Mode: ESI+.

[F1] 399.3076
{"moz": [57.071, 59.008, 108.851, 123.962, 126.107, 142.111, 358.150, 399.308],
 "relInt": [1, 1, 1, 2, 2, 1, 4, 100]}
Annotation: Composition C21H44NaO5+; not identified further. Another ion of the same compound would help confirm this. RT 791 s.

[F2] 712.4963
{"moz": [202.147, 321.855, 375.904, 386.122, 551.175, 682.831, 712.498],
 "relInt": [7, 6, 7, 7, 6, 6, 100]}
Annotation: Composition C37H71NNaO10+; not identified further. Another ion of the same compound would help confirm this. RT 791 s.

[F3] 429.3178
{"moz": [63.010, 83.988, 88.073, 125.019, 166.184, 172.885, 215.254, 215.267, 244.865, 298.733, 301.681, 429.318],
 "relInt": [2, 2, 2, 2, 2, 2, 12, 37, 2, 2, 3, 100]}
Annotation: Best ion formula, uncertain: C22H46NaO6+. Another ion of the same compound would help confirm this. RT 794 s.

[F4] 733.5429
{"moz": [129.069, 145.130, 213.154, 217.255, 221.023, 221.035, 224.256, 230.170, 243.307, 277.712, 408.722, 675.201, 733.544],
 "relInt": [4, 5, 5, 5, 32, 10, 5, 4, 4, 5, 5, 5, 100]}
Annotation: Best ion formula, uncertain: C38H78NaO11+. Another ion of the same compound would help confirm this. RT 795 s.

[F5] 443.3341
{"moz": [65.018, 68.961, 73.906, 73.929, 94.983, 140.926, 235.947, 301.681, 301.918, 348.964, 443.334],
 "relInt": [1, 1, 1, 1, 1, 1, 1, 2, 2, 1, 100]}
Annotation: Composition C23H48NaO6+; not identified further. Another ion of the same compound would help confirm this. RT 797 s.

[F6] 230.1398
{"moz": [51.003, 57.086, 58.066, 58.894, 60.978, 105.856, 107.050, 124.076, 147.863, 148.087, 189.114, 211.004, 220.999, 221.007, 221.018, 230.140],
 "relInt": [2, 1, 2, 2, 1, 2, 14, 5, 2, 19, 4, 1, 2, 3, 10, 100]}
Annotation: Best ion formula, uncertain: C12H16N5+. The call may need more than this one scan. RT 798 s.

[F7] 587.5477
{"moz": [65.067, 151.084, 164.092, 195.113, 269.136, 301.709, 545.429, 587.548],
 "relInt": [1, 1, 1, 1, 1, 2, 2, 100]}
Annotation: Composition C36H72N2NaO2+; not identified further. Another ion of the same compound would help confirm this. RT 801 s.

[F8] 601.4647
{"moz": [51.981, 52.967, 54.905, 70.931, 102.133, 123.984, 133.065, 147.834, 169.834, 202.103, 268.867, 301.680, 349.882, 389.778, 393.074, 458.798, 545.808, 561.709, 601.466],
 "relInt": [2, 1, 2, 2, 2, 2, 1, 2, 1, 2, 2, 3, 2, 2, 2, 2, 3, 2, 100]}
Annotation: Composition C32H66NaO8+; not identified further. Another ion of the same compound would help confirm this. RT 801 s.

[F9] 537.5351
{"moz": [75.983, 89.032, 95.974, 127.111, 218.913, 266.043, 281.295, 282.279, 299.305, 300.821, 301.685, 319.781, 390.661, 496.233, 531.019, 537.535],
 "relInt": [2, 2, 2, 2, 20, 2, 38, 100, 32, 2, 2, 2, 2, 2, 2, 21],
 "label": ["", "", "", "", "", "", "C18H37N2+", "C18H36NO+", "C18H39N2O+", "", "", "", "", "", "", "C34H69N2O2+ (precursor)"]}
Annotation: Likely N-[2-(hexadecanoylamino)ethyl]hexadecanamide, CCCCCCCCCCCCCCCC(=O)NCCNC(=O)CCCCCCCCCCCCCCC or a close isomer (C34H68N2O2, [M+H]+). Likely class: Fatty Acyls. Estimated probability 0.71. RT 816 s.
Structure candidates for C34H68N2O2 [M+H]+, most likely first: N-[2-(hexadecanoylamino)ethyl]hexadecanamide, CCCCCCCCCCCCCCCC(=O)NCCNC(=O)CCCCCCCCCCCCCCC: 0.71 | 2-hexyl-N-[2-(2-hexyldecanoylamino)ethyl]decanamide, CCCCCCCCC(CCCCCC)C(=O)NCCNC(=O)C(CCCCCC)CCCCCCCC: 0.04 | not listed: 0.25

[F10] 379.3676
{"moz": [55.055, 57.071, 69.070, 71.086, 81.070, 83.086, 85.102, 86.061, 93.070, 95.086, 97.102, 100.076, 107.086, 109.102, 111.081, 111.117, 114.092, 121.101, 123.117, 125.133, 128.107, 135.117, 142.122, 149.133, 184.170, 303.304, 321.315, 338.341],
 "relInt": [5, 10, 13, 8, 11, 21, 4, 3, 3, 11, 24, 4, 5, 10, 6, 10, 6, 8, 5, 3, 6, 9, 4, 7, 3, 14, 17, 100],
 "label": ["C4H7+", "C4H9+", "C5H9+", "C5H11+", "C6H9+", "C6H11+", "", "", "", "C7H11+", "C7H13+", "C5H10NO+", "C8H11+", "C8H13+", "C7H11O+", "C8H15+", "C6H12NO+", "C9H13+", "C9H15+", "", "C7H14NO+", "C10H15+", "", "C11H17+", "", "C22H39+ (C2H8N2O lost)", "", "C22H44NO+ (C2H3N lost)"]}
Annotation: A weak lead: FA 22:1 amide, C22H43NO, [M+CH3CN+H]+. Another ion of the same compound would help confirm this. Estimated probability 0.52. RT 825 s.

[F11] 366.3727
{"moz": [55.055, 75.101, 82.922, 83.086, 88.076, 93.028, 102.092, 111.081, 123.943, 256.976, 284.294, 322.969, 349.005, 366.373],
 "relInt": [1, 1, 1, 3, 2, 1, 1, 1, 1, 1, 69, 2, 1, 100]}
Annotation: Composition C24H48NO+; not identified further. RT 833 s.

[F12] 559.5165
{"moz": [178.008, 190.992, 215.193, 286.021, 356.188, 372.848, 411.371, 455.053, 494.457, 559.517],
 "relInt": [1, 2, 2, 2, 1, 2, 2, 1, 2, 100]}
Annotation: Composition C34H68N2NaO2+; not identified further. Another ion of the same compound would help confirm this. RT 839 s.

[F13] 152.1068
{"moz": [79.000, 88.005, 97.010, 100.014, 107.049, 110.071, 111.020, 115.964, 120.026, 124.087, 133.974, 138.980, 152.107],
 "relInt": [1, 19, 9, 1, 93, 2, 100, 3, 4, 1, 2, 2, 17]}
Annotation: Best ion formula, uncertain: C9H14NO+. Much of the strong signal is not assigned to this ion. RT 841 s.

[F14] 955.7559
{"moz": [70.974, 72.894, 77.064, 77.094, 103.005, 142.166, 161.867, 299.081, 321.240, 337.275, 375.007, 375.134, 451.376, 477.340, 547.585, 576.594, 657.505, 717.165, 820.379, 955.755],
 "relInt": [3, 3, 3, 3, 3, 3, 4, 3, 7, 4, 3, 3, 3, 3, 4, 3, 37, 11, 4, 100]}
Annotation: Best ion formula, uncertain: C57H104NaO9+. RT 842 s.

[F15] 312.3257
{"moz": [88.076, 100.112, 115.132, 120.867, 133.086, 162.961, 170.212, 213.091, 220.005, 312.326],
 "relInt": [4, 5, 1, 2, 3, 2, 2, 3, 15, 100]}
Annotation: Best ion formula, uncertain: C20H42NO+. A better scan would help confirm this. RT 844 s.

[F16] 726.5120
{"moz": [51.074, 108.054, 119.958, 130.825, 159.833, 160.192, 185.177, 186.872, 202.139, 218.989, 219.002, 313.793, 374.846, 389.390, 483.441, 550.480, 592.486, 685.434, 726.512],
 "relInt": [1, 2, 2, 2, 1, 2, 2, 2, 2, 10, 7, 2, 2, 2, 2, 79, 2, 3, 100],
 "label": ["", "", "", "", "", "", "", "", "", "", "", "", "", "", "", "C32H65NNaO4+ (C6H8O6 lost)", "", "", "C38H73NNaO10+ (precursor)"]}
Annotation: [M+Na]+ of C38H73NO10; a weak lead is Alpha-Galactouronosylceramide II, CCCCCCCCCCCCCCCC(O)C(COC1OC(C(=O)O)C(O)C(O)C1O)NC(=O)C(O)CCCCCCCCCCCC or something close to it. Likely class: Sphingolipids. Another ion of the same compound would help confirm this. Estimated probability 0.64. RT 847 s.

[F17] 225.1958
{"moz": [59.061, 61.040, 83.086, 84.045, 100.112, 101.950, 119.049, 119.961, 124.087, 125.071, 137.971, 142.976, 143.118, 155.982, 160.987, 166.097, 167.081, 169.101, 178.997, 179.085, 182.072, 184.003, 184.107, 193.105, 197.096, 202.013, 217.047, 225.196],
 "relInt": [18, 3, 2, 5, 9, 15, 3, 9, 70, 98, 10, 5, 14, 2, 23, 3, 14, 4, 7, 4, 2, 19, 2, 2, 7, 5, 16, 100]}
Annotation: Best ion formula, uncertain: C13H25N2O+. The call may need more than this one scan. RT 851 s.

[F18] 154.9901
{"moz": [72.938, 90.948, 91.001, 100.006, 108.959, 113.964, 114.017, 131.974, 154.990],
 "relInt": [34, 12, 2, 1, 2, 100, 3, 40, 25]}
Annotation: Likely inorganic or metal-containing ion. Estimated probability 0.80. RT 853 s.

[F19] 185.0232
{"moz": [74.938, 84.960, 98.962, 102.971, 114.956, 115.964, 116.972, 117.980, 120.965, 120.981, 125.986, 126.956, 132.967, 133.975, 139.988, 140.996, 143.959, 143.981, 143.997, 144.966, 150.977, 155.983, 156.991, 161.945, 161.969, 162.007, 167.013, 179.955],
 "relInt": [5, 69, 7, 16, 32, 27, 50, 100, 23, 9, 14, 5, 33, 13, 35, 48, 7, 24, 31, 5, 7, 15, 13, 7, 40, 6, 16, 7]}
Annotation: Likely inorganic or metal-containing ion. Estimated probability 0.80. RT 854 s.

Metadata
Source given for the study: environmental samples
Sample metadata: extract: PPL solid-phase extraction; material: algae extract 5% in marine DOM; method: laboratory 8
Study: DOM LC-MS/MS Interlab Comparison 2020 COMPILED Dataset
